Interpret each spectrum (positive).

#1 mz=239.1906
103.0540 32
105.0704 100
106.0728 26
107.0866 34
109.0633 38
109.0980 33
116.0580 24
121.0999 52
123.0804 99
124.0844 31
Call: Formula: undetermined. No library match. RT = 34.3 min

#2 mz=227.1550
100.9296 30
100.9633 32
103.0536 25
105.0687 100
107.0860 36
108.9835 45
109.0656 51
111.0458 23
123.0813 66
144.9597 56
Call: Small ions: 107.0860 C8H11+, 103.0536 C8H7+. Formula: undetermined. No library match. RT = 32.7 min

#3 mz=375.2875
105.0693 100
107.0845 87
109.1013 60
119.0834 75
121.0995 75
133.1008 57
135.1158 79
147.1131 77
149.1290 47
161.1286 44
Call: Ion formula probably C24H39O3+. Much of the strong signal is not assigned to this ion. RT = 33.8 min

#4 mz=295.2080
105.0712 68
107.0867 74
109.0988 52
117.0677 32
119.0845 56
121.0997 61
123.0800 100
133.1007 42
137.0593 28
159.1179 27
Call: Small ions: 133.1007 C10H13+, 119.0845 C9H11+. Formula: undetermined. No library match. RT = 34.4 min

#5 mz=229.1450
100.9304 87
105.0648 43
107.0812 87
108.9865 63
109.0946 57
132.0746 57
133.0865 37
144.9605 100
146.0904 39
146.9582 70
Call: Small ions: 133.0865 C6H13O3+. Commonly read as 133.0865 (polyethylene glycol unit), though other structures fit. Formula: undetermined. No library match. RT = 32.4 min

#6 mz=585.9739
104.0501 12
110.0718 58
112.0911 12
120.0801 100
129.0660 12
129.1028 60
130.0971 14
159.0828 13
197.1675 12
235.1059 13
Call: Small ions: 130.0971 C5H12N3O+, 129.1028 C6H13N2O+, 120.0801 C8H10N+, 104.0501 C7H6N+. Commonly read as 120.0801 (phenylalanine immonium), though other structures fit. Formula: undetermined. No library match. RT = 33.2 min

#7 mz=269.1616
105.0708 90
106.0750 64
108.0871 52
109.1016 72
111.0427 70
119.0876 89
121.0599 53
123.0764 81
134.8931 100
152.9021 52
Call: Small ions: 109.1016 C8H13+. Formula: undetermined. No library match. RT = 32.9 min

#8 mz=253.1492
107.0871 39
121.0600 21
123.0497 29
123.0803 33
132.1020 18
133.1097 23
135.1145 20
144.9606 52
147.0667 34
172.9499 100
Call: Formula: undetermined. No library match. RT = 33.1 min

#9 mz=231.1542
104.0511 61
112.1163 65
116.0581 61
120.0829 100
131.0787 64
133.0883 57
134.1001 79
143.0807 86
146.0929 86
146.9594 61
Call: Formula: undetermined. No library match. RT = 33.3 min

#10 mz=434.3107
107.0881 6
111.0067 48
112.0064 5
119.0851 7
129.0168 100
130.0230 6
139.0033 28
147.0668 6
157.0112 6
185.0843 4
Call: Ion formula probably C22H44NO7+. RT = 34.4 min

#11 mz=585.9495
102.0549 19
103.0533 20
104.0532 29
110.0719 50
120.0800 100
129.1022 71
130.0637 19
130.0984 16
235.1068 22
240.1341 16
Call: Small ions: 129.1022 C6H13N2O+, 120.0800 C8H10N+, 103.0533 C8H7+, 102.0549 C4H8NO2+. Commonly read as 120.0800 (phenylalanine immonium), though other structures fit. Formula: undetermined. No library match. RT = 33.2 min

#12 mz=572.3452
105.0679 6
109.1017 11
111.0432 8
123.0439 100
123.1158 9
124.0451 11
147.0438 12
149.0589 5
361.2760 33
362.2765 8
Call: Small ions: 123.1158 C9H15+, 123.0439 C7H7O2+, 109.1017 C8H13+. Formula: undetermined. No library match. RT = 34.4 min

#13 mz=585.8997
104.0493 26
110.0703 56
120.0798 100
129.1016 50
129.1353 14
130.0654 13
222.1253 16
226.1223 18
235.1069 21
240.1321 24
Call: Small ions: 130.0654 C9H8N+, 120.0798 C8H10N+, 110.0703 C5H8N3+, 104.0493 C7H6N+. Commonly read as 120.0798 (phenylalanine immonium), 110.0703 (histidine immonium), though other structures fit. Formula: undetermined. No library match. RT = 33.1 min

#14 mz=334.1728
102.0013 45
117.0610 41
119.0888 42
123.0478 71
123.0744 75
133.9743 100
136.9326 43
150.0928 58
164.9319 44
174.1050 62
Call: Formula: undetermined. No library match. RT = 32.9 min

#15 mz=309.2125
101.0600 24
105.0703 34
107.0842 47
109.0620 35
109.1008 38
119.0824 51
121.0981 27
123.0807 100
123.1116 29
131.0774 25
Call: Small ions: 109.1008 C8H13+, 105.0703 C8H9+, 101.0600 C5H9O2+. Formula: undetermined. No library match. RT = 33.4 min

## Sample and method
Listed for the study as a whole: rat, mouse
MS platform: 6530 QTOF/MS
Preparation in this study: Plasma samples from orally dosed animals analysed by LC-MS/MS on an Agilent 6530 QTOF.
Material: plasma
Dataset: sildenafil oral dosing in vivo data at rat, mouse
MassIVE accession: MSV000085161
